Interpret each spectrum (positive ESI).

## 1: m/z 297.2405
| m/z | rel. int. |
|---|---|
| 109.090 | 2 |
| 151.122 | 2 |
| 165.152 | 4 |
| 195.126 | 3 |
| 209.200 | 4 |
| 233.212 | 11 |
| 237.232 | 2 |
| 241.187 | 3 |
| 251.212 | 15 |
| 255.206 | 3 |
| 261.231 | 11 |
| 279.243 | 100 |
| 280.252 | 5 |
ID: Ion formula C18H33O3+; adduct and structure open. This scan alone may not settle the call. Much of the strong signal is not assigned to this ion. Retention time: 656 s.

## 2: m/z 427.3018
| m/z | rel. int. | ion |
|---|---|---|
| 121.064 | 63 | C8H9O+ |
| 133.085 | 81 |  |
| 147.080 | 12 | C10H11O+ |
| 149.096 | 2 |  |
| 165.090 | 84 | C10H13O2+ |
| 177.111 | 14 |  |
| 191.105 | 3 |  |
| 209.116 | 38 | C12H17O3+ |
| 227.126 | 8 | C12H19O4+ |
| 233.189 | 31 | C16H25O+ |
| 271.152 | 9 | C14H23O5+ |
| 277.215 | 48 | C18H29O2+ |
| 315.179 | 100 | C16H27O6+ |
| 321.241 | 2 |  |
ID: [M+H]+ of C24H42O6; best candidate, uncertain: CC(C)(C)CC(C)(C)c1ccc(OCCOCCOCCOCCOCCO)cc1. Likely class: Benzene and substituted derivatives. (p = 0.69). Retention time: 675 s.
Ranked candidates for C24H42O6 [M+H]+: 0.69 CC(C)(C)CC(C)(C)c1ccc(OCCOCCOCCOCCOCCO)cc1 | 0.04 CCCCCC(C)(C)c1ccc(OCCOCCOCCOCCOCCO)cc1 | 0.27 other

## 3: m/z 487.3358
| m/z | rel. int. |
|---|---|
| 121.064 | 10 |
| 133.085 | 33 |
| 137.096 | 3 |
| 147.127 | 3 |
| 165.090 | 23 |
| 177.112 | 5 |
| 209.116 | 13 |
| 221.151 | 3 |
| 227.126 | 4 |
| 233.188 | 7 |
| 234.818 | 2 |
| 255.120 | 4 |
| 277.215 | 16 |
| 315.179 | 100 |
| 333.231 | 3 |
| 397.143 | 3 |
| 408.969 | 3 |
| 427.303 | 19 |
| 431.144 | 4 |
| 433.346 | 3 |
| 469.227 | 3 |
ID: Ranked ion formulas (unconfirmed): C25H47N2O7+ 0.16. Low-mass fragments fit 133.085 C6H13O3+, 121.064 C8H9O+. Often a marker: 133.085 (polyethylene glycol unit); isomers are possible. Retention time: 688 s.

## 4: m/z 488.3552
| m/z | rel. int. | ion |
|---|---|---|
| 121.064 | 43 | C8H9O+ |
| 131.069 | 2 |  |
| 133.085 | 100 |  |
| 147.080 | 14 | C10H11O+ |
| 149.096 | 3 |  |
| 163.111 | 3 |  |
| 165.090 | 79 | C10H13O2+ |
| 167.106 | 3 |  |
| 177.111 | 31 |  |
| 191.106 | 4 |  |
| 209.116 | 34 | C12H17O3+ |
| 221.138 | 4 |  |
| 233.189 | 40 | C16H25O+ from *CCOc1ccc(C(C)(C)CC(C)(C)C)cc1 |
| 253.142 | 3 |  |
| 259.205 | 3 |  |
| 271.153 | 12 | C14H23O5+ |
| 277.215 | 88 |  |
| 315.178 | 10 | C16H27O6+ |
| 321.241 | 9 |  |
| 359.205 | 86 | C18H31O7+ from *c1ccc(OCCOCCOCCOCCOCCOCCO)cc1 |
| 471.329 | 21 | C26H47O7+ (NH3 lost) |
ID: [M+NH4]+ of C26H46O7, probably CC(C)(C)CC(C)(C)c1ccc(OCCOCCOCCOCCOCCOCCO)cc1. Likely class: Benzene and substituted derivatives. (p = 0.73). Retention time: 666 s.
Ranked candidates for C26H46O7 [M+NH4]+: 0.73 CC(C)(C)CC(C)(C)c1ccc(OCCOCCOCCOCCOCCOCCO)cc1 | 0.27 other

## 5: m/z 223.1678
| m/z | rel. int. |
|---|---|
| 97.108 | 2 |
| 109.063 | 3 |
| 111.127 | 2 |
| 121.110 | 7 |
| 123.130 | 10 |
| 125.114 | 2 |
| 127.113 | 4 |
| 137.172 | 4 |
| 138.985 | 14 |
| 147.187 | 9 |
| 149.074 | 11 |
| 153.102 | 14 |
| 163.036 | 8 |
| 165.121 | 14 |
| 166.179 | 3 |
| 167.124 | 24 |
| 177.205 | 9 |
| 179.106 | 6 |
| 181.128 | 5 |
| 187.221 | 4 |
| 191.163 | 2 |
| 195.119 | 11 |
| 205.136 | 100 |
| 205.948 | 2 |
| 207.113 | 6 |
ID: Ion formula C14H23O2+; adduct and structure open. This scan alone may not settle the call. Retention time: 668 s.

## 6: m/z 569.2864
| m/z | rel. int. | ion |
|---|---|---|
| 107.048 | 7 | C7H7O+ |
| 133.064 | 9 | C9H9O+ |
| 133.085 | 3 |  |
| 135.080 | 100 | C9H11O+ |
| 173.095 | 13 | C12H13O+ |
| 191.106 | 3 |  |
| 285.147 | 26 | C18H21O3+ |
| 325.178 | 25 | C21H25O3+ |
| 486.286 | 3 |  |
ID: [M+H]+ of C36H40O6; a weak lead is CC(C)(c1ccc(O)cc1)c1ccc(OCC(O)COc2ccc(C(C)(C)c3ccc(OCC4CO4)cc3)cc2)cc1 or something close to it. (p = 0.51). Retention time: 656 s.
Ranked candidates for C36H40O6 [M+H]+: 0.30 CC1(C)c2ccc(cc2)OCC(O)COc2ccc(cc2)C(C)(C)c2ccc(cc2)OCC(O)COc2ccc1cc2 | 0.25 CC(C)(c1ccc(O)cc1)c1ccc(OCC(O)COc2ccc(C(C)(C)c3ccc(OCC4CO4)cc3)cc2)cc1 | 0.45 other

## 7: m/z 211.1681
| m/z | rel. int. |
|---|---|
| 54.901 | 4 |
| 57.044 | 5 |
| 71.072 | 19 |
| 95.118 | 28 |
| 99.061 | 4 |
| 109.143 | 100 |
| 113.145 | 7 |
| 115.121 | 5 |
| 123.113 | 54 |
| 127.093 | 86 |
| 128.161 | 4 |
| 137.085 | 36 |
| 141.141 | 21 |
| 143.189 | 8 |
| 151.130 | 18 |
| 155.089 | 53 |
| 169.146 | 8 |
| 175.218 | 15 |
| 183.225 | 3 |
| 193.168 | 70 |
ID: Best ion formula, uncertain: C13H23O2+. This scan alone may not settle the call. Much of the strong signal is not assigned to this ion. Retention time: 665 s.

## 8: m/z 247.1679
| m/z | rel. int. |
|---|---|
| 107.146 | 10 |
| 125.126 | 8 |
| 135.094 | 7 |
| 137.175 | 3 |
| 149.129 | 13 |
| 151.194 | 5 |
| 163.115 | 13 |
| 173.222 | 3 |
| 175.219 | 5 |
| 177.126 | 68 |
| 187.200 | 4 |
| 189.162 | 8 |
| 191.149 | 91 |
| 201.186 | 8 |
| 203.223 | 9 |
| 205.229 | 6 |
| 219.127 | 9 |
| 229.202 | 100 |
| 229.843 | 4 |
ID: Ion formula C16H23O2+; adduct and structure open. This scan alone may not settle the call. Much of the strong signal is not assigned to this ion. Retention time: 655 s.

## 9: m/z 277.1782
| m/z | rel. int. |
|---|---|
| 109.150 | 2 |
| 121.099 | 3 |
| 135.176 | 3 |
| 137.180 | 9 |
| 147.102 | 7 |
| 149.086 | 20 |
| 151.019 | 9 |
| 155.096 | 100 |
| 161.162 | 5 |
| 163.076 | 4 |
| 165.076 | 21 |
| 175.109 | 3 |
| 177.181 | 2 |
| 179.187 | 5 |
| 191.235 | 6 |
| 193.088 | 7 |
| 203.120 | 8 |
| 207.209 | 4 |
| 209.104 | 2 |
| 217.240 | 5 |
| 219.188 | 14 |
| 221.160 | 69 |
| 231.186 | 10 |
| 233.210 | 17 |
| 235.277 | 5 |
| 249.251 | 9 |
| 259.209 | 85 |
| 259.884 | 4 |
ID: Ion formula C17H25O3+; adduct and structure open. This scan alone may not settle the call. Much of the strong signal is not assigned to this ion. Retention time: 673 s.

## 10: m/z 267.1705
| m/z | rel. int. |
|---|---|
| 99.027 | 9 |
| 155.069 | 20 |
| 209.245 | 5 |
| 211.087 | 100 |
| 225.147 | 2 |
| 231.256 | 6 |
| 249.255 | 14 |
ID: Ion formula C12H28O4P+; adduct and structure open. This scan alone may not settle the call. Much of the strong signal is not assigned to this ion. Retention time: 683 s.

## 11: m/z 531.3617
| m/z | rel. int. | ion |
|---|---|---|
| 121.064 | 20 | C8H9O+ |
| 133.085 | 61 |  |
| 147.080 | 5 | C10H11O+ |
| 149.095 | 2 |  |
| 165.090 | 41 | C10H13O2+ |
| 167.107 | 3 |  |
| 177.112 | 23 |  |
| 191.105 | 3 |  |
| 209.116 | 23 | C12H17O3+ |
| 221.136 | 2 |  |
| 233.189 | 20 | C16H25O+ |
| 235.131 | 2 |  |
| 253.141 | 4 |  |
| 271.154 | 8 | C14H23O5+ |
| 277.215 | 54 | C18H29O2+ |
| 315.179 | 8 | C16H27O6+ |
| 321.241 | 11 | C20H33O3+ |
| 359.205 | 100 | C18H31O7+ |
| 471.329 | 39 | C26H47O7+ (CH4N2O lost) |
ID: Best ion formula, uncertain: C27H51N2O8+. (p = 0.58). Retention time: 685 s.
Ranked candidates for C27H47NO8 [M+NH4]+: 0.20 CC(C)(C)CC(C)(C)c1ccc(OCCOCCOCCOCCOCCOCCOC(N)=O)cc1 (in silico) | 0.80 other

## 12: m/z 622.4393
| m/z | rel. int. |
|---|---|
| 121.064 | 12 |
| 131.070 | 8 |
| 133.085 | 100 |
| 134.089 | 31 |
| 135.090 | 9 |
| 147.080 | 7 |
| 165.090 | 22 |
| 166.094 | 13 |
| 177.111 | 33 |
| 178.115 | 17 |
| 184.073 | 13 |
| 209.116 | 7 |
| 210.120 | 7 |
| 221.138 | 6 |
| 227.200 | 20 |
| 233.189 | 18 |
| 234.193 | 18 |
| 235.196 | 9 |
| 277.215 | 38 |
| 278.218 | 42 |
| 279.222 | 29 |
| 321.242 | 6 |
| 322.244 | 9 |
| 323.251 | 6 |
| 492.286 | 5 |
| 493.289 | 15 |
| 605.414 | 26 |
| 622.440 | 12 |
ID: [M+NH4]+ of C32H58O10; a weak lead is CCCCCCCCc1ccc(OCCOCCOCCOCCOCCOCCOCCOCCOCCO)cc1 or something close to it. What was isolated is the M+2 isotope of that ion. (p = 0.51). Retention time: 690 s.

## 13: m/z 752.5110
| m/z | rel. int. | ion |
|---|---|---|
| 117.090 | 2 |  |
| 121.064 | 21 | C8H9O+ |
| 131.070 | 10 | C6H11O3+ |
| 133.085 | 100 | C6H13O3+ |
| 147.080 | 17 | C10H11O+ |
| 149.095 | 6 | C10H13O+ |
| 163.111 | 4 |  |
| 165.090 | 22 | C10H13O2+ |
| 167.106 | 3 |  |
| 175.096 | 6 | C8H15O4+ |
| 177.111 | 23 | C8H17O4+ |
| 191.106 | 6 | C12H15O2+ |
| 193.121 | 4 |  |
| 209.116 | 8 | C12H17O3+ |
| 211.132 | 3 |  |
| 221.138 | 3 |  |
| 233.189 | 58 | C16H25O+ |
| 235.131 | 2 |  |
| 247.204 | 2 |  |
| 259.204 | 8 | C18H27O+ |
| 275.236 | 4 | C19H31O+ |
| 277.215 | 86 | C18H29O2+ |
| 303.231 | 3 |  |
| 321.241 | 6 | C20H33O3+ |
| 752.509 | 3 | C38H74NO13+ (precursor) |
ID: [M+NH4]+ of C38H70O13; a weak lead is CC(C)(C)CC(C)(C)c1ccc(OCCOCCOCCOCCOCCOCCOCCOCCOCCOCCOCCOCCO)cc1 or something close to it. (p = 0.51). Retention time: 681 s.
Ranked candidates for C38H70O13 [M+NH4]+: 0.25 CC(C)(C)CC(C)(C)c1ccc(OCCOCCOCCOCCOCCOCCOCCOCCOCCOCCOCCOCCO)cc1 | 0.17 CCCCCCCCc1ccc(OCCOCCOCCOCCOCCOCCOCCOCCOCCOCCOCCOCCO)cc1 | 0.58 other

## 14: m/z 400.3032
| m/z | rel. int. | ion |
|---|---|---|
| 101.095 | 7 | C6H13O+ |
| 109.091 | 6 |  |
| 121.064 | 27 | C8H9O+ |
| 125.000 | 5 |  |
| 133.085 | 21 |  |
| 143.009 | 13 |  |
| 158.046 | 5 |  |
| 165.090 | 43 | C10H13O2+ |
| 175.142 | 4 |  |
| 199.072 | 53 |  |
| 200.075 | 26 |  |
| 209.117 | 7 | C12H17O3+ |
| 209.765 | 4 |  |
| 213.955 | 5 |  |
| 220.808 | 5 |  |
| 271.152 | 100 | C14H23O5+ |
| 277.215 | 9 |  |
| 299.163 | 7 |  |
| 300.160 | 7 |  |
| 344.129 | 8 |  |
ID: [M+NH4]+ of C22H38O5; best candidate, uncertain: Triton X-45(n=4), CC(C)(C)CC(C)(C)c1ccc(OCCOCCOCCOCCO)cc1. (p = 0.70). Retention time: 663 s.
Ranked candidates for C22H38O5 [M+NH4]+: 0.70 Triton X-45(n=4), CC(C)(C)CC(C)(C)c1ccc(OCCOCCOCCOCCO)cc1 | 0.30 other

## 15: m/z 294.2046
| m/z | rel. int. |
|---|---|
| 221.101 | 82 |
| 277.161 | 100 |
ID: Best ion formula, uncertain: C17H28NO3+. Much of the strong signal is not assigned to this ion. Retention time: 680 s.

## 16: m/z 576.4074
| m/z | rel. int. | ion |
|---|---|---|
| 121.064 | 28 | C8H9O+ |
| 131.070 | 5 | C6H11O3+ |
| 133.085 | 100 | C6H13O3+ |
| 147.080 | 13 | C10H11O+ |
| 149.095 | 4 | C10H13O+ |
| 163.111 | 3 |  |
| 165.090 | 40 | C10H13O2+ |
| 167.106 | 4 |  |
| 175.096 | 3 |  |
| 177.111 | 30 | C8H17O4+ |
| 191.106 | 6 | C12H15O2+ |
| 193.122 | 3 |  |
| 209.116 | 16 | C12H17O3+ |
| 211.132 | 4 |  |
| 221.137 | 4 | C10H21O5+ |
| 233.189 | 47 | C16H25O+ |
| 235.132 | 3 |  |
| 259.204 | 7 | C18H27O+ |
| 275.236 | 3 |  |
| 277.215 | 94 | C18H29O2+ |
| 315.178 | 2 |  |
| 321.241 | 9 |  |
| 359.204 | 4 |  |
| 403.230 | 3 |  |
| 447.257 | 14 | C22H39O9+ |
| 559.382 | 8 | C30H55O9+ (NH3 lost) |
ID: [M+NH4]+ of C30H54O9; best candidate, uncertain: Anapoe-X-114, CC(C)(C)CC(C)(C)c1ccc(OCCOCCOCCOCCOCCOCCOCCOCCO)cc1. (p = 0.61). Retention time: 693 s.
Ranked candidates for C30H54O9 [M+NH4]+: 0.61 Anapoe-X-114, CC(C)(C)CC(C)(C)c1ccc(OCCOCCOCCOCCOCCOCCOCCOCCO)cc1 | 0.39 other

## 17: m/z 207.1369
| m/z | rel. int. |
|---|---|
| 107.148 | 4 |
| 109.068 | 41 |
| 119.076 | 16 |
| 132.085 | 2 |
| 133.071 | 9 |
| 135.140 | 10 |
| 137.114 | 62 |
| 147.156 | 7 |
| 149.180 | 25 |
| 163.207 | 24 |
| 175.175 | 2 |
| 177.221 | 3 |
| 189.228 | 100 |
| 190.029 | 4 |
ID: Best ion formula, uncertain: C13H19O2+. This scan alone may not settle the call. Much of the strong signal is not assigned to this ion. Retention time: 659 s.

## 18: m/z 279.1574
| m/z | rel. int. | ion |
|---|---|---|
| 149.023 | 100 | C8H5O3+ |
| 261.220 | 2 |  |
ID: Likely formula C16H22O4 ([M+H]+, ion C16H23O4+). (p = 0.99). Retention time: 662 s.
Ranked candidates for C16H22O4 [M+H]+: 0.30 Dibutyl phthalate, CCCCOC(=O)c1ccccc1C(=O)OCCCC | 0.07 Diisobutyl phthalate, CC(C)COC(=O)c1ccccc1C(=O)OCC(C)C | 0.05 MEHP, CCCCC(CC)COC(=O)c1ccccc1C(=O)O | 0.58 other

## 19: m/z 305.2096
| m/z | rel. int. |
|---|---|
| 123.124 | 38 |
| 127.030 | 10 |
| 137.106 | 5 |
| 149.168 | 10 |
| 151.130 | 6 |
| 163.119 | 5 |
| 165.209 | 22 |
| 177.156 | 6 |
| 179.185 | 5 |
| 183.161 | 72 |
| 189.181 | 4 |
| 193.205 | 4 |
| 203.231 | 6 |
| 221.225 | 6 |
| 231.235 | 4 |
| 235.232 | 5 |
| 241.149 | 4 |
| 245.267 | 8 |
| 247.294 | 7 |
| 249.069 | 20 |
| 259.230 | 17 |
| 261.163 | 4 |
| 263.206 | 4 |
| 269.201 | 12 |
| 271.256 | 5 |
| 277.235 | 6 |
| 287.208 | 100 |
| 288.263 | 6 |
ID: Ion formula C19H29O3+; adduct and structure open. This scan alone may not settle the call. Much of the strong signal is not assigned to this ion. Retention time: 661 s.

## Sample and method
Species: Homo sapiens
Mass spectrometer: LTQ Orbitrap Velos
Run details: material: primary human microvascular endothelial cells; extract: MPLEx chloroform phase (lipids); method: lipidomics, positive mode, HSS T3 column, LTQ Orbitrap Velos; treatment: mock infection; time: 12 h
Study: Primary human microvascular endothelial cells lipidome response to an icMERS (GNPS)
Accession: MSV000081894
